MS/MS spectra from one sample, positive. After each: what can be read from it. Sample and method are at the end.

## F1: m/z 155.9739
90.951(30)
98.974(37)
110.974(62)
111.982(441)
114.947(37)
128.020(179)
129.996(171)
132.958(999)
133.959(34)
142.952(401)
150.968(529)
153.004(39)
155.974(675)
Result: Reads as inorganic or metal-containing ion. Estimated probability 0.80. Observed at 0.7 min.

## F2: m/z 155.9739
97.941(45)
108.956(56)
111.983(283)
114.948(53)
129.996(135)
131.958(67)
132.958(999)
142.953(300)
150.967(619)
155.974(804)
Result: Reads as inorganic or metal-containing ion. Estimated probability 0.80. Observed at 0.7 min.

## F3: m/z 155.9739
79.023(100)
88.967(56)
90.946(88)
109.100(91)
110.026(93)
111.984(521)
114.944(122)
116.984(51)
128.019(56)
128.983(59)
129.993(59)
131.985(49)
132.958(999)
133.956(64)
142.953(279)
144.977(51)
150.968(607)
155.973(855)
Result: Reads as inorganic or metal-containing ion. Estimated probability 0.80. Observed at 0.7 min.

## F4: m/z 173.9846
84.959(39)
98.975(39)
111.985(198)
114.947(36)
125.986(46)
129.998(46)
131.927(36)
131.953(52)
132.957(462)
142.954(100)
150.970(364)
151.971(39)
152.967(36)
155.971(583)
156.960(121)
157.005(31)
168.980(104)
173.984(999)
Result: Reads as inorganic or metal-containing ion. Estimated probability 0.80. Observed at 0.8 min.

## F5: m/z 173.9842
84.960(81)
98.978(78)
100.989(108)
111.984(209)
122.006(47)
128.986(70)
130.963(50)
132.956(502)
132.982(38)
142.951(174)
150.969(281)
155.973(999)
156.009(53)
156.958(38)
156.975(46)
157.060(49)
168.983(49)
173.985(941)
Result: Reads as inorganic or metal-containing ion. Estimated probability 0.80. Observed at 0.8 min.

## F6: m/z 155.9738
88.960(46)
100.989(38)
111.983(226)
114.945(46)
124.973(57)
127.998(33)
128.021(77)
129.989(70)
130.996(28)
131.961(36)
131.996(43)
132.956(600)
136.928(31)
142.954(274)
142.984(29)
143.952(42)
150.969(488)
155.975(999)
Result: Reads as inorganic or metal-containing ion. Estimated probability 0.80. Observed at 0.8 min.

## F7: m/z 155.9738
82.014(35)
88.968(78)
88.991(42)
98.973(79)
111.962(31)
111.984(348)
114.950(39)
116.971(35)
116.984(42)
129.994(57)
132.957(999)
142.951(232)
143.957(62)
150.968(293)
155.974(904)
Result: Reads as inorganic or metal-containing ion. Estimated probability 0.80. Observed at 0.8 min.

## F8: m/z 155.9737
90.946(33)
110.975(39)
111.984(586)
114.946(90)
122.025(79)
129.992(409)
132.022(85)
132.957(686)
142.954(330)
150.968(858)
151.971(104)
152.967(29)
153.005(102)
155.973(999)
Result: Reads as inorganic or metal-containing ion. Estimated probability 0.80. Observed at 0.8 min.

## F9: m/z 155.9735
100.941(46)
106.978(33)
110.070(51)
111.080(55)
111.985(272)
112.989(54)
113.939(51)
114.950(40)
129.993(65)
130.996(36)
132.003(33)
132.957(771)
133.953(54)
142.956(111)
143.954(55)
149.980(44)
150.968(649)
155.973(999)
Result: Reads as inorganic or metal-containing ion. Estimated probability 0.80. Observed at 0.8 min.

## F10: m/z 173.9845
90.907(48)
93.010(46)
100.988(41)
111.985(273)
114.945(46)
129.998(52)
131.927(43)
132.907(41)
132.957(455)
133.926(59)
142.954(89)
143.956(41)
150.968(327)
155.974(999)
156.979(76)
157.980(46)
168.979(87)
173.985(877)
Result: Reads as inorganic or metal-containing ion. Estimated probability 0.80. Observed at 0.8 min.

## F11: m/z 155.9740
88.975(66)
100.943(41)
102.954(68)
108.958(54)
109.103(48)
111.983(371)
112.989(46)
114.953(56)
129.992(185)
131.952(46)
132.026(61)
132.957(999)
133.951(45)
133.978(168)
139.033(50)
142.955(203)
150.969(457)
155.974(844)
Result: Reads as inorganic or metal-containing ion. Estimated probability 0.80. Observed at 0.8 min.

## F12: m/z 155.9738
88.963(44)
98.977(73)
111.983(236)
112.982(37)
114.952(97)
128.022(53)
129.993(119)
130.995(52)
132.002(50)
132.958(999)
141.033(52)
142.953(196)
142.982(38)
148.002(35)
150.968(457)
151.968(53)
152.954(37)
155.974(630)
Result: Reads as inorganic or metal-containing ion. Estimated probability 0.80. Observed at 0.8 min.

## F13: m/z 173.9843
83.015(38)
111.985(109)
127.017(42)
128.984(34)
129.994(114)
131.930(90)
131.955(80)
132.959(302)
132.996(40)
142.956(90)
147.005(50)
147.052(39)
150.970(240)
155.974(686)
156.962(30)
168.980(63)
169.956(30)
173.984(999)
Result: Reads as inorganic or metal-containing ion. Estimated probability 0.80. Observed at 0.9 min.

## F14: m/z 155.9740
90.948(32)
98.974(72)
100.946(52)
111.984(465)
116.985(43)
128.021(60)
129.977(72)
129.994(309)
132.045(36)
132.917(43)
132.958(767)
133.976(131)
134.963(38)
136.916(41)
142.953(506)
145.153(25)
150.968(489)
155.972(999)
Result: Reads as inorganic or metal-containing ion. Estimated probability 0.80. Observed at 0.9 min.

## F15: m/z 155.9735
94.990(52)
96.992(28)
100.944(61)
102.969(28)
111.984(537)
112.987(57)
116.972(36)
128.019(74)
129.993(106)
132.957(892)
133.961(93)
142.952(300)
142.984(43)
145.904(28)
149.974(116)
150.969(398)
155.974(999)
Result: Reads as inorganic or metal-containing ion. Estimated probability 0.80. Observed at 0.9 min.

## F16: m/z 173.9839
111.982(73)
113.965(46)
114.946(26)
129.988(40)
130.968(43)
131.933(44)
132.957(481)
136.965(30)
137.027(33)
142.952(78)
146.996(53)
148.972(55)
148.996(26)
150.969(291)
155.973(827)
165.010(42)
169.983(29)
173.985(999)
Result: Reads as inorganic or metal-containing ion. Estimated probability 0.80. Observed at 0.9 min.

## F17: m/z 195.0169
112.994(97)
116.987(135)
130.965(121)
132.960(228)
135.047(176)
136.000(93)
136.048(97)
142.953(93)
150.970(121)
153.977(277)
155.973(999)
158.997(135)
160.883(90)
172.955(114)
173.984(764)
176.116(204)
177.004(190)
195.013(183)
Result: Reads as inorganic or metal-containing ion. Estimated probability 0.80. Observed at 0.9 min.

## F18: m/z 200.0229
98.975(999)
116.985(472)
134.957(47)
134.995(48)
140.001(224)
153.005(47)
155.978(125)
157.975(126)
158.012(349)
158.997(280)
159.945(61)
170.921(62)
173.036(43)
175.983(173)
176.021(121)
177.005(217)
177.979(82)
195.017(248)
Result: Likely calcium adduct ion: CaC6H10NO4+. Estimated probability 0.97. Observed at 0.9 min.

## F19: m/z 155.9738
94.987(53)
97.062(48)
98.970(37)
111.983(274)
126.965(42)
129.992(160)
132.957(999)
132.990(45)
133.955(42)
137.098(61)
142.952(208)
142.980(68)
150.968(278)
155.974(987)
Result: Reads as inorganic or metal-containing ion. Estimated probability 0.80. Observed at 0.9 min.

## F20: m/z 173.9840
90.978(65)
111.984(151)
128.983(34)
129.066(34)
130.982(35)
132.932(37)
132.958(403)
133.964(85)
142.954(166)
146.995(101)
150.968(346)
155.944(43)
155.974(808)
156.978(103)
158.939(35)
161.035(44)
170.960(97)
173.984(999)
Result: Reads as inorganic or metal-containing ion. Estimated probability 0.80. Observed at 0.9 min.

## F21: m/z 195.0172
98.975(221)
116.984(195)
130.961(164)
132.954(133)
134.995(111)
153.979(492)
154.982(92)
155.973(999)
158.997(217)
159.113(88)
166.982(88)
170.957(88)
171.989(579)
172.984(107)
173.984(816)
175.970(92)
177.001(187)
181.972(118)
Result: Reads as inorganic or metal-containing ion. Estimated probability 0.80. Observed at 0.9 min.

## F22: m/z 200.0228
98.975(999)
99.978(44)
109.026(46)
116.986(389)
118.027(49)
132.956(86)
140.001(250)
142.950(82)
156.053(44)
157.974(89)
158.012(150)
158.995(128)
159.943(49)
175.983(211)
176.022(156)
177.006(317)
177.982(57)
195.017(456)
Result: Likely calcium adduct ion: CaC6H10NO4+. Estimated probability 0.97. Observed at 0.9 min.

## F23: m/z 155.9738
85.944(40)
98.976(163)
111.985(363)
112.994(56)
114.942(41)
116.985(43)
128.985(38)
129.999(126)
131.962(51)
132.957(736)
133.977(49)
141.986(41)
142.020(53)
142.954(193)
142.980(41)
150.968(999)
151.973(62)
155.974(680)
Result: Reads as inorganic or metal-containing ion. Estimated probability 0.80. Observed at 0.9 min.

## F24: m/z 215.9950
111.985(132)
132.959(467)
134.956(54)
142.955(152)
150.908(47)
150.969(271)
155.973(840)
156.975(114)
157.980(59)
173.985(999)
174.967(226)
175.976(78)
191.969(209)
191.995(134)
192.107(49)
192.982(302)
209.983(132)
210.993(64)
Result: Reads as inorganic or metal-containing ion. Estimated probability 0.80. Observed at 0.9 min.

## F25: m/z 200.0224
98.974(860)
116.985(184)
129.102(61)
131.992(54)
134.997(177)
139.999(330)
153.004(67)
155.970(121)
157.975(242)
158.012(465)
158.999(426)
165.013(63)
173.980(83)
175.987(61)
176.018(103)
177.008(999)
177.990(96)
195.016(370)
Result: Likely calcium adduct ion: CaC6H10NO4+. Estimated probability 0.97. Observed at 0.9 min.

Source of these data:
Acquired on: maXis
Run type: pooled QC
Project: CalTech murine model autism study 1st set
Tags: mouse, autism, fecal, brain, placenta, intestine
